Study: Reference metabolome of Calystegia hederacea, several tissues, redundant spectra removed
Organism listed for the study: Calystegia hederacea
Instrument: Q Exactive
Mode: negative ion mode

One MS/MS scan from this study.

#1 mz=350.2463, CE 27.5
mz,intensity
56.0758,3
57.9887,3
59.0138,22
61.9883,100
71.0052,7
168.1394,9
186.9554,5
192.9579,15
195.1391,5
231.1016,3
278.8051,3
Fragments with one fitting formula: 59.0138 C2H3O2-. Formula candidates: C17H37NO4P-, score 0.22. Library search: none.
